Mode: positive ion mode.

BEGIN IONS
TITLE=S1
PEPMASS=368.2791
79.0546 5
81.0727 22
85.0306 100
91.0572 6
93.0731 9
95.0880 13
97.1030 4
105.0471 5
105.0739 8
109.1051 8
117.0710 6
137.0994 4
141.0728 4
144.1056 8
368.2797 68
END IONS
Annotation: Composition C21H38NO4+; not identified further. This scan alone may not settle the call. Some main peaks are unassigned, so the spectrum may be mixed. It comes off at 2.9 min.

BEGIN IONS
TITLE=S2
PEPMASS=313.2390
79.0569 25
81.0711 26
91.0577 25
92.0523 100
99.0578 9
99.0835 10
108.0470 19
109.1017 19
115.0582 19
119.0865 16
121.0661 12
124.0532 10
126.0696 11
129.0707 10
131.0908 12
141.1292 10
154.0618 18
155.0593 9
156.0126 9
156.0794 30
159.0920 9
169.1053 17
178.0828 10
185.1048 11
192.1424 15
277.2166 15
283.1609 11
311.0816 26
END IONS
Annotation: Composition C18H33O4+; not identified further. This scan alone may not settle the call. Some main peaks are unassigned, so the spectrum may be mixed. It comes off at 3.0 min.

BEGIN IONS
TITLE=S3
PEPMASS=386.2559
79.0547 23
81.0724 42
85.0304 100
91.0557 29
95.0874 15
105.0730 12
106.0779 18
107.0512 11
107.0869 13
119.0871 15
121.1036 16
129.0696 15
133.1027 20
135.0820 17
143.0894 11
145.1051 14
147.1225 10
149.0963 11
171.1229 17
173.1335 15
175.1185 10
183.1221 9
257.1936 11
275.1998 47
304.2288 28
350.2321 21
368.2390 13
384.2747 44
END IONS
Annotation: Ion C20H36NO6+, likely [M+H]+ of C20H35NO6; structure open. Some main peaks are unassigned, so the spectrum may be mixed. It comes off at 2.8 min.

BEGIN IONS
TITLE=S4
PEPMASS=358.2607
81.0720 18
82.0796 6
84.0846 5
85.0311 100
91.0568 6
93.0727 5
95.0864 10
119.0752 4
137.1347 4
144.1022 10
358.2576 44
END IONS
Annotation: Composition C19H36NO5+; not identified further. This scan alone may not settle the call. Some main peaks are unassigned, so the spectrum may be mixed. It comes off at 2.8 min.

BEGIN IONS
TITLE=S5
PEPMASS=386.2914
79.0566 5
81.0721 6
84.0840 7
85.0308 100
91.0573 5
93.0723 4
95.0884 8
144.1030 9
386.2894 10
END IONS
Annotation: Best ion formula, uncertain: C21H40NO5+. This scan alone may not settle the call. Some main peaks are unassigned, so the spectrum may be mixed. It comes off at 3.0 min.

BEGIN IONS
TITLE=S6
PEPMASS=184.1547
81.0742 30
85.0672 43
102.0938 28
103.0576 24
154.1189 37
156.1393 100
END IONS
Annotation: Reads as inorganic or metal-containing ion. This scan alone may not settle the call. Estimated probability 0.63. It comes off at 2.7 min.

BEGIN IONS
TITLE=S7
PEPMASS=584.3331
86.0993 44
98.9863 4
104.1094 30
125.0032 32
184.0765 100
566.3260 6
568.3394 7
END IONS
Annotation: Tentatively the lipid LPC 22:6;O (C30H50NO8P, [M+H]+). Estimated probability 0.57. It comes off at 3.1 min.
Annotated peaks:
- 566.3260 C30H49NO7P+ (loss of H2O)
- 184.0765 C12H10NO+

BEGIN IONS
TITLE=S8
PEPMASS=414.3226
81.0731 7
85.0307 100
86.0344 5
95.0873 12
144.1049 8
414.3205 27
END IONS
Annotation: Best ion formula, uncertain: C23H44NO5+. This scan alone may not settle the call. Some main peaks are unassigned, so the spectrum may be mixed. It comes off at 3.1 min.

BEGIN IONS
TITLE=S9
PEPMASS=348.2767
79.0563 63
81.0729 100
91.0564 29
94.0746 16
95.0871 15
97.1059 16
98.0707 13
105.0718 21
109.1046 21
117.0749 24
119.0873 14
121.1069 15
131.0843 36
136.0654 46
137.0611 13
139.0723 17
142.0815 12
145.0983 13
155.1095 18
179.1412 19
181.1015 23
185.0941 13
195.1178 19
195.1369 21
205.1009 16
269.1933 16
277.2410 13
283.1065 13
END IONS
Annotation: Best ion formula, uncertain: C18H38NO5+. This scan alone may not settle the call. Some main peaks are unassigned, so the spectrum may be mixed. It comes off at 2.8 min.

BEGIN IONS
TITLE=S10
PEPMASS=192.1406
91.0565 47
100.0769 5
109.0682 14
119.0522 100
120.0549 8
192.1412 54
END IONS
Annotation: Ranked ion formulas (unconfirmed): C9H22NOS+, score 0.33. It comes off at 3.0 min.

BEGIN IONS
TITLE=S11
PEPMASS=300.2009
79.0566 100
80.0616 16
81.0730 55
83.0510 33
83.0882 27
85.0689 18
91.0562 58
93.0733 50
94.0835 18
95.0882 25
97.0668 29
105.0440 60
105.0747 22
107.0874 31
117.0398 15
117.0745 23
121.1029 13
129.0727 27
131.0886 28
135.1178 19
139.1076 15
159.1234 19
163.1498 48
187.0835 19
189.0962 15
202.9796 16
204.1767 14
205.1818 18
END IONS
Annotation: By mass alone: 163.1498 C12H19+, 135.1178 C10H15+, 121.1029 C9H13+. It comes off at 2.9 min.

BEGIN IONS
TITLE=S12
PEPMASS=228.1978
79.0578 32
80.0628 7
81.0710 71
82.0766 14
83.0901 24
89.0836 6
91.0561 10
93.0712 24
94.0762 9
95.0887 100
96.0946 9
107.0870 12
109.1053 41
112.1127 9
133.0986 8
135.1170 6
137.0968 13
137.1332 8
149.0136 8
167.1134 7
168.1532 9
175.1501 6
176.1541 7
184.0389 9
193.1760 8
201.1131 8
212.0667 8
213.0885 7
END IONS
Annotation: Composition C13H26NO2+; not identified further. This scan alone may not settle the call. Some main peaks are unassigned, so the spectrum may be mixed. It comes off at 3.0 min.

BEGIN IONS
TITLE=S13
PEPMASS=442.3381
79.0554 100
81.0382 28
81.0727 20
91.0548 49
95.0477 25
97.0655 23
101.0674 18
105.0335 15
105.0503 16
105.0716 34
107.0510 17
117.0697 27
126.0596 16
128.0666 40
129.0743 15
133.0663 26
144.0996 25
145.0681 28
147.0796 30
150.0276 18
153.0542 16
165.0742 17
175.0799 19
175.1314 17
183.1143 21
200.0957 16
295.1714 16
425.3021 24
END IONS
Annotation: By mass alone: 91.0548 C7H7+, 79.0554 C6H7+. It comes off at 2.8 min.

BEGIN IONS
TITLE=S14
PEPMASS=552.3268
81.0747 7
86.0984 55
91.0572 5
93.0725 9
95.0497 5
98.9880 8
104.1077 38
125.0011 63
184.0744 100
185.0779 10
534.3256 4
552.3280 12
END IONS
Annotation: Tentatively the lipid PC 18:1;O (C26H50NO9P, [M+H]+). Estimated probability 0.73. It comes off at 2.8 min.
Annotated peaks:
- 552.3280 C26H51NO9P+ (precursor)
- 125.0011 C2H6O4P+
- 104.1077 C5H14NO+
- 95.0497 C6H7O+

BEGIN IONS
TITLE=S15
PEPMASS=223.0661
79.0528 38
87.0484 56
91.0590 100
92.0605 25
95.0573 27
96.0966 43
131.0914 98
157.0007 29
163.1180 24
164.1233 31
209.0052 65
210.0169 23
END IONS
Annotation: Best ion formula, uncertain: C9H19S3+. This scan alone may not settle the call. Some main peaks are unassigned, so the spectrum may be mixed. It comes off at 3.0 min.

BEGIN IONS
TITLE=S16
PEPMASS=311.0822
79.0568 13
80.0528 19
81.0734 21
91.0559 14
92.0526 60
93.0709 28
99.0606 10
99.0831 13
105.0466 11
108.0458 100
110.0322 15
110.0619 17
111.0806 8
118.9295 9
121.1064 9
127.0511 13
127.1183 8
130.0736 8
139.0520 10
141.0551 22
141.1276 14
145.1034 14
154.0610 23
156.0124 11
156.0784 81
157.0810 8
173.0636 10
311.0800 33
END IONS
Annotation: [M+H]+ of C12H14N4O4S, probably Sulfadimethoxine, COc1cc(NS(=O)(=O)c2ccc(N)cc2)nc(OC)n1. Estimated probability 0.80. It comes off at 3.0 min.
Ranked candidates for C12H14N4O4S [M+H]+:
- 80% Sulfadimethoxine, COc1cc(NS(=O)(=O)c2ccc(N)cc2)nc(OC)n1
- 9% sulphamoprine, COc1cc(OC)nc(NS(=O)(=O)c2ccc(N)cc2)n1
- 11% something else
Annotated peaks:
- 311.0800 C12H15N4O4S+ (precursor)
- 173.0636 C8H13O2S+
- 156.0124 C6H6NO2S+
- 154.0610 C6H8N3O2+
- 141.0551 C7H9O3+
- 139.0520 C6H7N2O2+
- 127.0511 C5H7N2O2+
- 111.0806 C7H11O+
- 108.0458 C6H6NO+
- 105.0466 C3H9N2S+
- 93.0709 C7H9+
- 92.0526 C3H10NS+
- 91.0559 C7H7+

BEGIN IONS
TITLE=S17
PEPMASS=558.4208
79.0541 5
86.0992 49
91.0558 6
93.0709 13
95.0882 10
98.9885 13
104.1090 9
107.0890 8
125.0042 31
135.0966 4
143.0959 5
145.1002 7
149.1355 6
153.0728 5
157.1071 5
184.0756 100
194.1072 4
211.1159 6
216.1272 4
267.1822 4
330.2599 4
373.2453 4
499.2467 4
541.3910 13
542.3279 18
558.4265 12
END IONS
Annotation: Precursor loses NH3 to 541.3910. By mass alone: 93.0709 C7H9+. It comes off at 3.1 min.

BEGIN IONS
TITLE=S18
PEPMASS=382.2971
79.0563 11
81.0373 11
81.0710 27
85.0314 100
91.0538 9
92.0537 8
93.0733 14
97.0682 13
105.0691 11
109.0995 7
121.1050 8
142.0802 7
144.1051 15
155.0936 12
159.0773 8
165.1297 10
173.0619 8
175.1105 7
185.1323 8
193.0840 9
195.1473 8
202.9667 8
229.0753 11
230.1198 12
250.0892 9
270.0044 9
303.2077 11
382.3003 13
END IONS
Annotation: Best ion formula, uncertain: C22H40NO4+. Some main peaks are unassigned, so the spectrum may be mixed. It comes off at 3.1 min.

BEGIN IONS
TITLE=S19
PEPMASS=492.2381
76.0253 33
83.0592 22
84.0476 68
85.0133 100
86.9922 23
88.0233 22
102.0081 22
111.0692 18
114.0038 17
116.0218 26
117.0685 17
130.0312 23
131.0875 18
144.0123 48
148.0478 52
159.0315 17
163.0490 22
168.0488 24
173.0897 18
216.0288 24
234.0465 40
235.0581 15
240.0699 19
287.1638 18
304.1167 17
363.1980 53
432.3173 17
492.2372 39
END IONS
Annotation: Ion C21H38N3O8S+, likely [M+H]+ of C21H37N3O8S; structure open. This scan alone may not settle the call. Estimated probability 0.90. It comes off at 2.8 min.
Ranked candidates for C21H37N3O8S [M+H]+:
- 12% CCCCCCCCOC(=O)CCSCC(NC(=O)CCC(N)C(=O)O)C(=O)NCC(=O)O (in silico)
- 3% CCCCC(CC)COC(=O)CCSCC(NC(=O)CCC(N)C(=O)O)C(=O)NCC(=O)O (in silico)
- 85% something else
Annotated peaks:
- 492.2372 C21H38N3O8S+ (precursor)
- 287.1638 C18H23O3+
- 163.0490 C8H7N2O2+
- 144.0123 C5H6NO2S+
- 131.0875 C7H15S+
- 130.0312 C5H8NOS+
- 117.0685 C9H9+
- 83.0592 C4H7N2+

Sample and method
Organism: Mus musculus
Instrument: maXis
Study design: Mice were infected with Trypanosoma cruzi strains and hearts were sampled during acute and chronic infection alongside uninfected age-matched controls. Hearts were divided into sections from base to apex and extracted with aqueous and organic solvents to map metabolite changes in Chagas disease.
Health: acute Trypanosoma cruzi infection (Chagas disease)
Material: heart tissue
Dataset: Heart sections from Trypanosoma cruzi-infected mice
